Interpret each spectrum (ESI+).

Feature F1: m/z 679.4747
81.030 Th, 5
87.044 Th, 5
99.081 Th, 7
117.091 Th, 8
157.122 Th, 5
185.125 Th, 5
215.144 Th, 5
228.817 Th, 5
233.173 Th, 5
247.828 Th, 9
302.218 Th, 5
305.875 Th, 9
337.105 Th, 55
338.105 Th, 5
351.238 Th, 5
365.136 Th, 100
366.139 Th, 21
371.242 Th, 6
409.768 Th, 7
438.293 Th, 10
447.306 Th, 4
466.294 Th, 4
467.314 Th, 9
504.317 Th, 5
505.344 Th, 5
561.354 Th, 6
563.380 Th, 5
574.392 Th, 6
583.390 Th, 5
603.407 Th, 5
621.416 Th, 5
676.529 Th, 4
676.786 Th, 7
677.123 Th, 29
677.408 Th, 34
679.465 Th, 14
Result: Low-mass fragments fit 157.122 C9H17O2+, 117.091 C6H13O2+, 99.081 C6H11O+. Formula: undetermined. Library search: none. Elutes at 10.2 min.

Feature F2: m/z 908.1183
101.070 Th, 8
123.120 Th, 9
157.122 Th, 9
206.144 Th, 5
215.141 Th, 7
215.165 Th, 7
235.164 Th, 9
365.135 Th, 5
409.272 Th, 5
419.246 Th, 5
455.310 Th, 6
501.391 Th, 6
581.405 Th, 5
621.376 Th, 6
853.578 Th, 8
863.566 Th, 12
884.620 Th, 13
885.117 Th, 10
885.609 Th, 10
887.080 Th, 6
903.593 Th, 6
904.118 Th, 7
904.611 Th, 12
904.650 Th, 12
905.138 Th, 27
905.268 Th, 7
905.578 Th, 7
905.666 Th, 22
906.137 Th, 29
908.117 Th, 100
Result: Low-mass fragments fit 157.122 C9H17O2+, 101.070 C4H9N2O+. Formula: undetermined. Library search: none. Elutes at 10.2 min.

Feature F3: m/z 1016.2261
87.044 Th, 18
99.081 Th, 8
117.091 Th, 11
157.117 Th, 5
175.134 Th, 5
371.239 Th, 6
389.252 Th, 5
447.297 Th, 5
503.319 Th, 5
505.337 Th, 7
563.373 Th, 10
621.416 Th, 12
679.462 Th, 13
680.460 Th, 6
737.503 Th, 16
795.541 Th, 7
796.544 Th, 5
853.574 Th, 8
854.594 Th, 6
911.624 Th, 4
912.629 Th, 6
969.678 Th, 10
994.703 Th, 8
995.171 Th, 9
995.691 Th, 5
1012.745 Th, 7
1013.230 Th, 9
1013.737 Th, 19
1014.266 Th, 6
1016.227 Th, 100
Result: Low-mass fragments fit 99.081 C6H11O+, 87.044 C4H7O2+. Formula: undetermined. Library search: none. Elutes at 10.2 min.

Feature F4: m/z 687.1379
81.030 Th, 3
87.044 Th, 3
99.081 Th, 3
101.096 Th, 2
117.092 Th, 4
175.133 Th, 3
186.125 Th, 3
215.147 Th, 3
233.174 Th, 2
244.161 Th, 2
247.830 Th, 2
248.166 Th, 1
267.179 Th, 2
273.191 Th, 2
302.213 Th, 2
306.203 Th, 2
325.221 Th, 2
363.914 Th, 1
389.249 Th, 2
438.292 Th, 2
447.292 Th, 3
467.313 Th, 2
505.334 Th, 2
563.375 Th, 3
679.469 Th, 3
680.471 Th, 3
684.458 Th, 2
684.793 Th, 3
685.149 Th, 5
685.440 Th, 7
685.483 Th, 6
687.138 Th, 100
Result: Low-mass fragments fit 117.092 C6H13O2+, 99.081 C6H11O+, 87.044 C4H7O2+. Formula: undetermined. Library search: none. Elutes at 10.2 min.

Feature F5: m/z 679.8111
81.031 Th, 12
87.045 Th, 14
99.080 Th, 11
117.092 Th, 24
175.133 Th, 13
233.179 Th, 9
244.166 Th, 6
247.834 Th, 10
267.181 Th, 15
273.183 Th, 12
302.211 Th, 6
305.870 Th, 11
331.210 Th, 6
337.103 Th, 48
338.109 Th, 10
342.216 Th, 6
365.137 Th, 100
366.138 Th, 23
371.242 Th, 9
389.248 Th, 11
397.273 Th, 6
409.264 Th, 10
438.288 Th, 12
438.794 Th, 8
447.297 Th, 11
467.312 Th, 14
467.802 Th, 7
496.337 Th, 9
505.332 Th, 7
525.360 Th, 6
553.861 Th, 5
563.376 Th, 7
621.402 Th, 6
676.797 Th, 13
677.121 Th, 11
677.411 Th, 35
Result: Low-mass fragments fit 117.092 C6H13O2+, 87.045 C4H7O2+. Formula: undetermined. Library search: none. Elutes at 10.2 min.

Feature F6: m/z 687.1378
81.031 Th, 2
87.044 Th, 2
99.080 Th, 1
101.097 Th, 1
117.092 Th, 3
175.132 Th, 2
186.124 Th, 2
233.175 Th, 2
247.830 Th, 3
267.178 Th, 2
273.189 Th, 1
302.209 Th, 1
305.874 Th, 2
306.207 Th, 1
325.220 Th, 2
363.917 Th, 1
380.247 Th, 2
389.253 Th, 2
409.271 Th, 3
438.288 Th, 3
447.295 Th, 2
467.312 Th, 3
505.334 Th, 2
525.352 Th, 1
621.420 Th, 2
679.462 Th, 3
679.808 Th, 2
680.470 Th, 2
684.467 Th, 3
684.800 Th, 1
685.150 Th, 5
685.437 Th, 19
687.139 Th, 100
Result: Low-mass fragments fit 117.092 C6H13O2+, 101.097 C6H13O+, 87.044 C4H7O2+. Formula: undetermined. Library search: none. Elutes at 10.2 min.

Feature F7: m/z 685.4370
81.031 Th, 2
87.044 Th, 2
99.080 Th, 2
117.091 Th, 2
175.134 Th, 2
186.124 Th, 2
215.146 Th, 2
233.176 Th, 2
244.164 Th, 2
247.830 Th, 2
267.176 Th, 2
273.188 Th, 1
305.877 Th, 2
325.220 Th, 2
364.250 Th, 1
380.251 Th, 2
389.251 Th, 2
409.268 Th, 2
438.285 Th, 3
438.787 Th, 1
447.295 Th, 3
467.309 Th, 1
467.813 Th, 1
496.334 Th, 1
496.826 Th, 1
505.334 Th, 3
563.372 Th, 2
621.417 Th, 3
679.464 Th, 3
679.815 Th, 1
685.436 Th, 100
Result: Ion formula probably C42H63NaO4P+. Another ion of the same compound would help confirm this. Elutes at 10.2 min.

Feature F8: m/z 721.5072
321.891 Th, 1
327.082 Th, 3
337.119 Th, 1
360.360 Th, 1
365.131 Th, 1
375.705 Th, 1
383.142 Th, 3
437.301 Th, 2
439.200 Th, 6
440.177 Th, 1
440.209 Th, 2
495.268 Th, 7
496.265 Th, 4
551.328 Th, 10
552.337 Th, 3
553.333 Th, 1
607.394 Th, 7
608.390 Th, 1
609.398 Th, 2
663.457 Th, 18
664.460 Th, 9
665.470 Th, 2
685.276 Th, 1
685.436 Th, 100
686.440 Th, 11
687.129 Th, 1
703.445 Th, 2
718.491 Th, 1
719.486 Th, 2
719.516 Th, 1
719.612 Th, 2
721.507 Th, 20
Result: Ion formula probably C44H70N2O4P+. Another ion of the same compound would help confirm this. Some main peaks are unassigned, so the spectrum may be mixed. Elutes at 10.2 min.

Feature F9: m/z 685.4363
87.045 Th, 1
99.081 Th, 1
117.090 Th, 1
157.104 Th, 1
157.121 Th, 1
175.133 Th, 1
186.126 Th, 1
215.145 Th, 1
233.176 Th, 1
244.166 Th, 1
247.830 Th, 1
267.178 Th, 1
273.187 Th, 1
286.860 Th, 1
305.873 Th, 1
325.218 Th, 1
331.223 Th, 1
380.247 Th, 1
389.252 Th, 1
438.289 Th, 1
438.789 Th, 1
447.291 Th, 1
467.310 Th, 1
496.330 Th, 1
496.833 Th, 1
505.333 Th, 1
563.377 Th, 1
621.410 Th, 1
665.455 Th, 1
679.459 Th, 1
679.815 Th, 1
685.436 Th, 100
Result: Ion formula probably C42H63NaO4P+. Another ion of the same compound would help confirm this. Elutes at 10.3 min.

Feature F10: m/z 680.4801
99.080 Th, 9 = C6H11O+
117.092 Th, 9
157.123 Th, 8
186.120 Th, 6
215.146 Th, 5
233.176 Th, 5
247.829 Th, 6
251.047 Th, 5 = C12H12O4P+
327.079 Th, 17
365.133 Th, 7
380.247 Th, 7
383.141 Th, 24 = C22H24O4P+
389.252 Th, 7
409.265 Th, 7
438.291 Th, 8
439.203 Th, 33 = C26H32O4P+
440.208 Th, 7
447.289 Th, 9
467.308 Th, 8
467.808 Th, 6
495.267 Th, 50 = C30H40O4P+ loss of C12H27N
496.271 Th, 14
496.333 Th, 6
505.338 Th, 9
525.350 Th, 9 = C33H50O3P+ loss of C9H17NO
551.328 Th, 47 = C34H48O4P+ loss of C8H19N
552.333 Th, 17
563.378 Th, 7
607.391 Th, 37 = C38H56O4P+ loss of C4H11N
608.393 Th, 15
621.420 Th, 8
663.452 Th, 100 = C42H64O4P+ loss of NH3
664.457 Th, 50
665.467 Th, 10
677.411 Th, 11
678.413 Th, 5
Result: [M+NH4]+ of C42H63O4P, probably Tris(2,4-di-tert-butylphenyl)phosphate, CC(C)(C)c1ccc(OP(=O)(Oc2ccc(C(C)(C)C)cc2C(C)(C)C)Oc2ccc(C(C)(C)C)cc2C(C)(C)C)c(C(C)(C)C)c1. Class: Organic phosphoric acids and derivatives. Estimated probability 0.81. Elutes at 10.3 min.
Structure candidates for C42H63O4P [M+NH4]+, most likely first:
  81% Tris(2,4-di-tert-butylphenyl)phosphate, CC(C)(C)c1ccc(OP(=O)(Oc2ccc(C(C)(C)C)cc2C(C)(C)C)Oc2ccc(C(C)(C)C)cc2C(C)(C)C)c(C(C)(C)C)c1
  19% none of these

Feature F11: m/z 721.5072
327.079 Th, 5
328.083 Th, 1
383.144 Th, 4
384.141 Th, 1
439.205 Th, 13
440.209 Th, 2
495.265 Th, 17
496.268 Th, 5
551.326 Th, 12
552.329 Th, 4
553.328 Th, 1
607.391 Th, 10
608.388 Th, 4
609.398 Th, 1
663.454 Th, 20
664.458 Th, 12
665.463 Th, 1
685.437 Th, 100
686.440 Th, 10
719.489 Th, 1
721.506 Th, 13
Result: Ion formula probably C44H70N2O4P+. Another ion of the same compound would help confirm this. Some main peaks are unassigned, so the spectrum may be mixed. Elutes at 10.3 min.

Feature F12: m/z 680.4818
99.079 Th, 8
101.095 Th, 5
117.090 Th, 12
157.121 Th, 6
175.133 Th, 5
244.163 Th, 6
267.178 Th, 5
273.186 Th, 5
327.079 Th, 15
331.209 Th, 5
365.135 Th, 7
380.246 Th, 7
383.142 Th, 22 = C22H24O4P+
384.145 Th, 6
409.270 Th, 7
438.290 Th, 9
439.203 Th, 27 = C26H32O4P+
440.205 Th, 9
447.293 Th, 7
467.309 Th, 6
495.267 Th, 46 = C30H40O4P+ loss of C12H27N
496.270 Th, 16
496.331 Th, 6
505.336 Th, 11
551.331 Th, 47
552.331 Th, 14
563.376 Th, 7
603.403 Th, 5
607.394 Th, 34 = C38H56O4P+ loss of C4H11N
608.398 Th, 21 = C38H57O4P+•
621.412 Th, 6
663.455 Th, 100 = C42H64O4P+ loss of NH3
664.458 Th, 52 = C42H65O4P+•
665.462 Th, 10
677.412 Th, 10
678.415 Th, 6
Result: [M+NH4]+ of C42H63O4P, probably Tris(2,4-di-tert-butylphenyl)phosphate, CC(C)(C)c1ccc(OP(=O)(Oc2ccc(C(C)(C)C)cc2C(C)(C)C)Oc2ccc(C(C)(C)C)cc2C(C)(C)C)c(C(C)(C)C)c1. Class: Organic phosphoric acids and derivatives. Estimated probability 0.75. Elutes at 10.3 min.
Structure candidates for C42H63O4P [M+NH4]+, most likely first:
  75% Tris(2,4-di-tert-butylphenyl)phosphate, CC(C)(C)c1ccc(OP(=O)(Oc2ccc(C(C)(C)C)cc2C(C)(C)C)Oc2ccc(C(C)(C)C)cc2C(C)(C)C)c(C(C)(C)C)c1
  25% none of these

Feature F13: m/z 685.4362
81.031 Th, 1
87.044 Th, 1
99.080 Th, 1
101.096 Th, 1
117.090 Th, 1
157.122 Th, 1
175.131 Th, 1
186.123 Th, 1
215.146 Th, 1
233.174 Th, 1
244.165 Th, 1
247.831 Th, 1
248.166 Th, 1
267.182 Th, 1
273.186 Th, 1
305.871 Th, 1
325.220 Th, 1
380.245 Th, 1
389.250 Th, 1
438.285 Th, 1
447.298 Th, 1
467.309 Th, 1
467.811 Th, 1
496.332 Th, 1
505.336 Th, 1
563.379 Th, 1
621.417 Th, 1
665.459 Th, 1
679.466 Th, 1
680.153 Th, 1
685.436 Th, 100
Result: Ion formula probably C42H63NaO4P+. Another ion of the same compound would help confirm this. Elutes at 10.3 min.

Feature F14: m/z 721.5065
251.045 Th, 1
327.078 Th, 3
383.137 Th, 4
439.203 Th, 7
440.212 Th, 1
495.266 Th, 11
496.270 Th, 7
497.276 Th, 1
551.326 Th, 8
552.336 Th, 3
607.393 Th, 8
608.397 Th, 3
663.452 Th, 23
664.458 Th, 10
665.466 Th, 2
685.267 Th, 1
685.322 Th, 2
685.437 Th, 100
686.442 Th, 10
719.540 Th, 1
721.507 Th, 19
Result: Ion formula probably C44H70N2O4P+. Another ion of the same compound would help confirm this. Some main peaks are unassigned, so the spectrum may be mixed. Elutes at 10.3 min.

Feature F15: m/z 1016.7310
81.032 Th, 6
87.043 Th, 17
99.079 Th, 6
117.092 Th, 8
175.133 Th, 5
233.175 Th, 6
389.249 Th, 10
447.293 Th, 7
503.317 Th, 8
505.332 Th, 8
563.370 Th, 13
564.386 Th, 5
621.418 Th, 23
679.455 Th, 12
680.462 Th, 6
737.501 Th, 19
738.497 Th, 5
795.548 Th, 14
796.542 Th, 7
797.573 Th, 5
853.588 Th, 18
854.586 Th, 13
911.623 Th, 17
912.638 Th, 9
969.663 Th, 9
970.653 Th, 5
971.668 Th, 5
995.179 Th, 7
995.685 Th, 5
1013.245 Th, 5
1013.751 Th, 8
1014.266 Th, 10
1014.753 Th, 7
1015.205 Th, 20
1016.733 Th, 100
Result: Mass differences fit C2H7N to 971.668. Low-mass fragments fit 117.092 C6H13O2+, 87.043 C4H7O2+. Formula: undetermined. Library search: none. Elutes at 10.3 min.

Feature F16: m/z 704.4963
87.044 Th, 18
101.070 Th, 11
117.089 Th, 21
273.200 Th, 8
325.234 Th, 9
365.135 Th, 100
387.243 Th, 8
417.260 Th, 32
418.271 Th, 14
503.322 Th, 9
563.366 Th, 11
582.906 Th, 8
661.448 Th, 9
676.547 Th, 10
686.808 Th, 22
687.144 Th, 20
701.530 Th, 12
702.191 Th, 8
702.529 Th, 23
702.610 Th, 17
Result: Low-mass fragments fit 101.070 C4H9N2O+, 87.044 C4H7O2+. Formula: undetermined. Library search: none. Elutes at 10.4 min.

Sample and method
Sample origin: Homo sapiens
Acquired on: maXis
Material: feces
Title: Danone fermentation study
